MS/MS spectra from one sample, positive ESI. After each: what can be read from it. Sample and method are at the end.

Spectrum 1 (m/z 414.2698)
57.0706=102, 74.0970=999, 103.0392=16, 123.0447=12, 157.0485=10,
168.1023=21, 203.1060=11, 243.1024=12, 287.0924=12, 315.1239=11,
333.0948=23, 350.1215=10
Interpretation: Low-mass fragments fit 74.0970 C4H12N+. Formula candidates: C18H40NO9+ (56% of fragment height). Retention 158 s.

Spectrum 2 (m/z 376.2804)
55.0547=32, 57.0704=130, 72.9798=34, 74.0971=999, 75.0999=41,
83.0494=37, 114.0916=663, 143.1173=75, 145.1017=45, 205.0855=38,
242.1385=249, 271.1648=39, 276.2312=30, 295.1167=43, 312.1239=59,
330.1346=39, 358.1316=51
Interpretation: Tentative composition C18H38N3O5+. This ion alone may not settle the call. Retention 168 s.
Peaks: 57.0704 C4H9+; 74.0971 C4H12N+; 114.0916 C6H12NO+; 143.1173 C7H15N2O+; 145.1017 C11H13+

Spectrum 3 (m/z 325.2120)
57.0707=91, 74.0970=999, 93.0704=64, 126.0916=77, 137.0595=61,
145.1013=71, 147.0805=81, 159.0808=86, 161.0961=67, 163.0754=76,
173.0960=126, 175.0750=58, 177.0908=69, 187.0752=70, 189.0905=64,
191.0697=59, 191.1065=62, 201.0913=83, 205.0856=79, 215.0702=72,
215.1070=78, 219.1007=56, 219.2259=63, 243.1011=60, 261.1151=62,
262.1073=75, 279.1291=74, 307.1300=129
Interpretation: Tentative composition C17H29N2O4+. This ion alone may not settle the call. Retention 174 s.
Peaks: 57.0707 C4H9+; 74.0970 C4H12N+; 93.0704 C7H9+; 126.0916 C7H12NO+; 137.0595 C8H9O2+; 145.1013 C11H13+; 147.0805 C10H11O+; 159.0808 C11H11O+; 161.0961 C11H13O+; 163.0754 C10H11O2+; 173.0960 C12H13O+; 175.0750 C11H11O2+; 177.0908 C11H13O2+; 191.1065 C12H15O2+; 215.1070 C14H15O2+

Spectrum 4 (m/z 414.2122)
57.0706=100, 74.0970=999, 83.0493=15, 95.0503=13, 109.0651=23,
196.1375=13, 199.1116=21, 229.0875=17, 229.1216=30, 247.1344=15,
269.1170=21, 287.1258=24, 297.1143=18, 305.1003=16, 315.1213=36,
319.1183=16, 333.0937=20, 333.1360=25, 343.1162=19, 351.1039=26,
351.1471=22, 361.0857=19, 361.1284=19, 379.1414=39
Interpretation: Tentative composition C20H32NO8+. This spectrum alone may not be enough to confirm it. Retention 209 s.
Peaks: 57.0706 C4H9+

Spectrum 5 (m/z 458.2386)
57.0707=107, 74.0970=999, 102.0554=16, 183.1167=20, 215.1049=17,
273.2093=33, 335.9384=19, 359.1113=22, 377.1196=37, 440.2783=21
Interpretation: Low-mass fragments fit 74.0970 C4H12N+. Formula candidates: C22H36NO9+ (52% of fragment height). Retention 211 s.

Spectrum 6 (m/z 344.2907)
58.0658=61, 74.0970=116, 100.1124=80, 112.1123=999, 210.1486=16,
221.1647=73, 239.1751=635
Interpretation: Tentative composition C18H38N3O3+. This ion alone may not settle the call. Retention 215 s.
Peaks: 58.0658 C3H8N+; 74.0970 C4H12N+; 100.1124 C6H14N+; 112.1123 C7H14N+

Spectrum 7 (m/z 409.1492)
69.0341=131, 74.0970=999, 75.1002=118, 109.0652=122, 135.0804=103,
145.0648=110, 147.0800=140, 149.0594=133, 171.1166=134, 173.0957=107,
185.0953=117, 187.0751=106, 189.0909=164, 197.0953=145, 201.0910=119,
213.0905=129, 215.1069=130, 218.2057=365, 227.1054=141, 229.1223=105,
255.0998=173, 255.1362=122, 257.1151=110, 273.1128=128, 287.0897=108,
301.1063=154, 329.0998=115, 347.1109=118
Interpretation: The ion is C20H25O9+. This scan alone may not settle the call. Retention 222 s.

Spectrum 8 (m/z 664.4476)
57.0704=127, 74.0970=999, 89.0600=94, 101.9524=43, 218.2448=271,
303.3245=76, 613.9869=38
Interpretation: Low-mass fragments fit 89.0600 C4H9O2+, 74.0970 C4H12N+, 57.0704 C4H9+. Retention 234 s.

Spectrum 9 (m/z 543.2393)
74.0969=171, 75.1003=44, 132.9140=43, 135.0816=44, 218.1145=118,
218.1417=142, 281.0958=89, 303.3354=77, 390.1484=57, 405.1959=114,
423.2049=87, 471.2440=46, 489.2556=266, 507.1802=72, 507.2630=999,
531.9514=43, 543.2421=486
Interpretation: Mass differences fit HCl to 507.2630. Low-mass fragments fit 74.0969 C4H12N+. Retention 246 s.

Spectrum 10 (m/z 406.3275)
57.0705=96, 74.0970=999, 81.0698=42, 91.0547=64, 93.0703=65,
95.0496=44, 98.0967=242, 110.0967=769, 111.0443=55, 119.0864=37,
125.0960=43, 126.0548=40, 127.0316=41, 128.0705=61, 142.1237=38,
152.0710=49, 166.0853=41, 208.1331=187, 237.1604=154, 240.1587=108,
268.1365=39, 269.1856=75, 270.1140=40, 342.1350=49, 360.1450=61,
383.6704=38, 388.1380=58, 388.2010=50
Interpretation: Low-mass fragments fit 128.0705 C6H10NO2+, 111.0443 C6H7O2+, 110.0967 C7H12N+, 98.0967 C6H12N+, 93.0703 C7H9+, 91.0547 C7H7+, 74.0970 C4H12N+, 57.0705 C4H9+. Formula candidates: C20H44N3O5+ (72% of fragment height). Retention 251 s.

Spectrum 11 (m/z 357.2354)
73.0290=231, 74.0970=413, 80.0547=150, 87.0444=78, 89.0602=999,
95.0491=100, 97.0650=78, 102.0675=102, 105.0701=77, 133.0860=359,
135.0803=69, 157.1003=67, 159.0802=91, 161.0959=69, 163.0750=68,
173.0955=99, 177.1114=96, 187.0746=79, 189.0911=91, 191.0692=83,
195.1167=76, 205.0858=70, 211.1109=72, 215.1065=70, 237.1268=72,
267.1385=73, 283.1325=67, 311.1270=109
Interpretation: Low-mass fragments fit 135.0803 C9H11O+, 133.0860 C6H13O3+, 105.0701 C8H9+, 97.0650 C6H9O+, 95.0491 C6H7O+, 89.0602 C4H9O2+, 87.0444 C4H7O2+, 74.0970 C4H12N+, 73.0290 C3H5O2+. Commonly read as 133.0860 (polyethylene glycol unit), 89.0602 (polyethylene glycol unit), though other structures fit. Retention 251 s.

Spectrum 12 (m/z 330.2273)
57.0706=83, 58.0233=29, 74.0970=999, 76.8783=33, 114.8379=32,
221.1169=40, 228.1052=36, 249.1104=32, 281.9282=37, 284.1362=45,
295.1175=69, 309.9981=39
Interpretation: Tentative composition C17H32NO5+. This ion alone may not settle the call. Retention 257 s.
Peaks: 57.0706 C4H9+; 74.0970 C4H12N+

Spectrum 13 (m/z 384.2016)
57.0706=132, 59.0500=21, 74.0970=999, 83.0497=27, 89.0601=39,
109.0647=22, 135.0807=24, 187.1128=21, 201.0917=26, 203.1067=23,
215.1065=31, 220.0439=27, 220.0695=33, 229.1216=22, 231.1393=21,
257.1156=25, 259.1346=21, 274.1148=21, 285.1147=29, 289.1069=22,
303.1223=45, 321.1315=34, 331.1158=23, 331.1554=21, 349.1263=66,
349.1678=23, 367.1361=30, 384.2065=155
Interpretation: Tentative composition C19H30NO7+. Retention 258 s.
Peaks: 57.0706 C4H9+; 384.2065 C19H30NO7+ (precursor)

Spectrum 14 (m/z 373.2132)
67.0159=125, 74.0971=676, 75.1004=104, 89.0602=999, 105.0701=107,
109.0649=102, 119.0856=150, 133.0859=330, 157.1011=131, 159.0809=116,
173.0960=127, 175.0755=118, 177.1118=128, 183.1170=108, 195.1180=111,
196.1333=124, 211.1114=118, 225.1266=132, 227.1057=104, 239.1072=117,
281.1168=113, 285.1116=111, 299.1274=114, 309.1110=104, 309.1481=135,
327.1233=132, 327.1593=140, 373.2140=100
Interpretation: Low-mass fragments fit 173.0960 C12H13O+, 157.1011 C12H13+, 133.0859 C6H13O3+, 119.0856 C9H11+, 109.0649 C7H9O+, 105.0701 C8H9+, 89.0602 C4H9O2+, 74.0971 C4H12N+. Commonly read as 133.0859 (polyethylene glycol unit), 89.0602 (polyethylene glycol unit), though other structures fit. Retention 259 s.

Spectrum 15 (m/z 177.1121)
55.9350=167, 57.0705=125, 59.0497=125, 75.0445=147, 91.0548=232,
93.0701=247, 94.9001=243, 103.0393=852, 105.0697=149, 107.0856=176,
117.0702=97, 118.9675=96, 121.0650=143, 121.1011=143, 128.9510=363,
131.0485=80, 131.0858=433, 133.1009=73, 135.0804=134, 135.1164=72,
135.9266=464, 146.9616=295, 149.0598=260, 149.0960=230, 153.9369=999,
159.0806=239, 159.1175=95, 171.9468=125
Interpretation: C8H17O4+; most likely C8H16O4 as [M+H]+. No structure assigned. Some main peaks are unassigned, so the spectrum may be mixed. Retention 263 s.

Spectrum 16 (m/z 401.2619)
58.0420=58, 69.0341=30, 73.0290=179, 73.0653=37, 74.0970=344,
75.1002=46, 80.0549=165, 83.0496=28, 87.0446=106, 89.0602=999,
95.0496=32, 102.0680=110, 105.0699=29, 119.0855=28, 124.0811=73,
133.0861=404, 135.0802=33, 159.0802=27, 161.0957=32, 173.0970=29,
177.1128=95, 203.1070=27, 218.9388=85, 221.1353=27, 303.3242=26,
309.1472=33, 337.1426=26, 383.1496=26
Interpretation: Low-mass fragments fit 133.0861 C6H13O3+, 89.0602 C4H9O2+, 87.0446 C4H7O2+, 74.0970 C4H12N+, 73.0290 C3H5O2+. Commonly read as 133.0861 (polyethylene glycol unit), 89.0602 (polyethylene glycol unit), though other structures fit. Retention 266 s.

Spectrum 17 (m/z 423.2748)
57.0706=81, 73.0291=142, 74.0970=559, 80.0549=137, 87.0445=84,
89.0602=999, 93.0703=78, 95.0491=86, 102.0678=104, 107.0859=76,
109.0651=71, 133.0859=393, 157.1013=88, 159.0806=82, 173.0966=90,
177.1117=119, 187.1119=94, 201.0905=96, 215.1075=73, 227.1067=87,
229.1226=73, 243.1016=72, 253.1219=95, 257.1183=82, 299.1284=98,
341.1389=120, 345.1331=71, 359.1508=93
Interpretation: Low-mass fragments fit 157.1013 C12H13+, 133.0859 C6H13O3+, 109.0651 C7H9O+, 107.0859 C8H11+, 95.0491 C6H7O+, 93.0703 C7H9+, 89.0602 C4H9O2+, 87.0445 C4H7O2+, 74.0970 C4H12N+, 73.0291 C3H5O2+. Commonly read as 133.0859 (polyethylene glycol unit), 89.0602 (polyethylene glycol unit), though other structures fit. Retention 273 s.

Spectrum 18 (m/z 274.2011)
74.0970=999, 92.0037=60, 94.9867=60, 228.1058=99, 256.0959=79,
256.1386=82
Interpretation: Tentative composition C14H28NO4+. This ion alone may not settle the call. Retention 277 s.
Peaks: 74.0970 C4H12N+

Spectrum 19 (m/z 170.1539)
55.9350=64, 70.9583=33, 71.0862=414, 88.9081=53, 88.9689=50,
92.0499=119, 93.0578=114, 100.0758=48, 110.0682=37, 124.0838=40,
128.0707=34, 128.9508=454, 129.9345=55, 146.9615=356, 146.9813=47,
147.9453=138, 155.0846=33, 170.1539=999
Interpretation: Tentative composition C10H20NO+. Possibly formed in the source. Retention 279 s.

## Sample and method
Source given for the study: environmental samples
MS platform: Q Exactive
Setting: shipboard incubation experiment
Material: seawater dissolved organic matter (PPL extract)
Method: LC-MS/MS positive mode, Q Exactive
Project: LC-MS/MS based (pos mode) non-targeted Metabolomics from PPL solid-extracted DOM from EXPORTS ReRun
